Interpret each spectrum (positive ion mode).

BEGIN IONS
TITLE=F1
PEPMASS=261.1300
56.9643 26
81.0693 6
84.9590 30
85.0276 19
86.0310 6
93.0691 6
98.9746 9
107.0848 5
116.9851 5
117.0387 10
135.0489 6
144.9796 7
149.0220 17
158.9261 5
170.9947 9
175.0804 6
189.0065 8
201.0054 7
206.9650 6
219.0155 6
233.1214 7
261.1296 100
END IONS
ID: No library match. Formula: undetermined. By mass alone: 107.0848 C8H11+, 93.0691 C7H9+, 81.0693 C6H9+. Retention 9.3 min.

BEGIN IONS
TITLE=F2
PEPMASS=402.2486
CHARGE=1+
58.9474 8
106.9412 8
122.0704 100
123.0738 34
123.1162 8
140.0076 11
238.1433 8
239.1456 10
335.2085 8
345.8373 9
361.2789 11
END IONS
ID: Tentatively 6-hydroxy buspirone, O=C1CC2(CCCC2)C(O)C(=O)N1CCCCN1CCN(c2ncccn2)CC1 (C21H31N5O3, [M+H]+). Class: Diazinanes. Retention 9.4 min.
Possible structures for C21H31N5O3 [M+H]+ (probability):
6-hydroxy buspirone, O=C1CC2(CCCC2)C(O)C(=O)N1CCCCN1CCN(c2ncccn2)CC1 (0.60)
other (0.40)
Peak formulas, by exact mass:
m/z 122.0704 C6H8N3+
m/z 123.1162 C9H15+
m/z 140.0076 C4H2N3O3+

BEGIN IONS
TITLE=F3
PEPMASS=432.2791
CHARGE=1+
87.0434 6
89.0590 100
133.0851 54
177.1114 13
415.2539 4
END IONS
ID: Likely Nonaethylene glycol, OCCOCCOCCOCCOCCOCCOCCOCCOCCO (C18H38O10, [M+NH4]+). Class: Organooxygen compounds. Retention 9.7 min.
Possible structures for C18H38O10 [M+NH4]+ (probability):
Nonaethylene glycol, OCCOCCOCCOCCOCCOCCOCCOCCOCCO (0.88)
other (0.12)
Peak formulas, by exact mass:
m/z 87.0434 C4H7O2+
m/z 89.0590 C4H9O2+ (piece *CCOCCO)
m/z 133.0851 C6H13O3+ (piece *CCOCCOCCO)
m/z 177.1114 C8H17O4+ (piece *CCOCCOCCOCCO)

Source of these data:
Source: Homo sapiens
Acquired on: Orbitrap Fusion Lumos
Study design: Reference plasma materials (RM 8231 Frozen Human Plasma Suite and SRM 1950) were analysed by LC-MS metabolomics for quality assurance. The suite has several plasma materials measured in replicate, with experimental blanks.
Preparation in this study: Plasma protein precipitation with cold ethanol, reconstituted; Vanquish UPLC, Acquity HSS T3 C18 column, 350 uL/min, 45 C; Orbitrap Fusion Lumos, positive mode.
Group: suite 2 material B
Method: C18 HSS T3, positive mode
Extract: cold ethanol protein precipitation
Material: plasma (NIST RM 8231 suite)
Dataset: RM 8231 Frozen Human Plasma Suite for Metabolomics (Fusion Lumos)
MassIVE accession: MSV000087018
